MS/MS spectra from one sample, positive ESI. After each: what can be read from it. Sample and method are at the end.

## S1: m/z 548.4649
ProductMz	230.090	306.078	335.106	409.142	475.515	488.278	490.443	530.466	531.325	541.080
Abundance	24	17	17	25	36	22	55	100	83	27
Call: Ion formula probably C34H62NO4+. This scan alone may not settle the call. RT 5091 s.

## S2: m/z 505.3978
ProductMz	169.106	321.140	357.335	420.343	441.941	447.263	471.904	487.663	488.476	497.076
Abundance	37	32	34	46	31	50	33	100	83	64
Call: Ion formula probably C30H53N2O4+. This scan alone may not settle the call. RT 5068 s.

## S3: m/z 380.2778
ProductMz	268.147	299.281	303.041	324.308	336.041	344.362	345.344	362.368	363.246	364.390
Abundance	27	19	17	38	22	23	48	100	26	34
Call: Ion formula probably C22H38NO4+. Much of the strong signal is not assigned to this ion. RT 5077 s.

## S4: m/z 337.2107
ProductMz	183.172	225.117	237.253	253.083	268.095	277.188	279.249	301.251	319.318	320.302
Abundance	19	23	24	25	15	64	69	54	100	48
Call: Ion formula probably C18H29N2O4+. Much of the strong signal is not assigned to this ion. RT 5094 s.

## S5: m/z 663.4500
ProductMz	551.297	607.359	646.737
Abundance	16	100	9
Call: Ion formula C42H64O4P+; adduct and structure open. This scan alone may not settle the call. Much of the strong signal is not assigned to this ion. RT 5049 s.

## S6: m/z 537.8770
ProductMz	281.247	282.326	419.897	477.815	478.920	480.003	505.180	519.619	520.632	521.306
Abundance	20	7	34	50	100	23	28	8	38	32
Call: Likely inorganic or metal-containing ion. This scan alone may not settle the call. RT 5069 s.

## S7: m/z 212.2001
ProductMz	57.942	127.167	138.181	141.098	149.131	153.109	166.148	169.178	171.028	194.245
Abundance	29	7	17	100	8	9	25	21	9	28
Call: Ion formula probably C13H26NO+. This scan alone may not settle the call. Much of the strong signal is not assigned to this ion. RT 5093 s.

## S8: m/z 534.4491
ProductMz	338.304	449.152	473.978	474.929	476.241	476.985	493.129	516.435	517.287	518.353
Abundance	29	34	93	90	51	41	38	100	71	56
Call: Ion formula probably C33H60NO4+. RT 5082 s.

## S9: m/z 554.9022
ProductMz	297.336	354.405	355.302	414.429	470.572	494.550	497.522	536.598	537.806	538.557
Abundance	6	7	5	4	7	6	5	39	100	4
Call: Likely inorganic or metal-containing ion. RT 5059 s.

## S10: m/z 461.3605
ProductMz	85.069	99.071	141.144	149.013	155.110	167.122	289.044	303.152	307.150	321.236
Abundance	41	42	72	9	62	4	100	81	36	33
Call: Ion formula probably C29H49O4+. This ion alone may not settle the call. Much of the strong signal is not assigned to this ion. RT 5075 s.

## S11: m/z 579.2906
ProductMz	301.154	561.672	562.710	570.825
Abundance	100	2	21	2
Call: Ion formula probably C32H44NaO8+. This scan alone may not settle the call. RT 5080 s.

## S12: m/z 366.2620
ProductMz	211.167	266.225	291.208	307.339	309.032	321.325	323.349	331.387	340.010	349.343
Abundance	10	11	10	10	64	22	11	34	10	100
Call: Ion formula probably C21H36NO4+. This scan alone may not settle the call. Much of the strong signal is not assigned to this ion. RT 5044 s.

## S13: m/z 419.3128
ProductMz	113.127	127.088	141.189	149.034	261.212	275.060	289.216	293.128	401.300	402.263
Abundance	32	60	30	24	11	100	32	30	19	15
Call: Ion formula probably C26H43O4+. This scan alone may not settle the call. Much of the strong signal is not assigned to this ion. RT 5087 s.

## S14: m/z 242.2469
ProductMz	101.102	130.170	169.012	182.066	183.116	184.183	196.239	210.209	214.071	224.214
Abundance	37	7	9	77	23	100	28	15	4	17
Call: Ion formula probably C15H32NO+. This scan alone may not settle the call. Much of the strong signal is not assigned to this ion. RT 5058 s.

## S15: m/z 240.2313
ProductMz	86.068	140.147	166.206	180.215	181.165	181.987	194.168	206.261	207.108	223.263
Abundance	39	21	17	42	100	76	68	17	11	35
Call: Ion formula probably C15H30NO+. This scan alone may not settle the call. RT 5097 s.

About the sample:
Sample origin: Homo sapiens
Acquired on: LTQ Orbitrap Velos
Preparation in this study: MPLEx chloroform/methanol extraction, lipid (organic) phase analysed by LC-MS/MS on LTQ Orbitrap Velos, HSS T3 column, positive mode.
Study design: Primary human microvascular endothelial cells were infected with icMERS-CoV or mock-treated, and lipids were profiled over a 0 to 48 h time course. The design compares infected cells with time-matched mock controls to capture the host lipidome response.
Run details: treatment: icMERS-CoV infection; extract: MPLEx chloroform phase (lipids); method: lipidomics, positive mode, HSS T3 column, LTQ Orbitrap Velos; material: primary human microvascular endothelial cells; time: 24 h
Study: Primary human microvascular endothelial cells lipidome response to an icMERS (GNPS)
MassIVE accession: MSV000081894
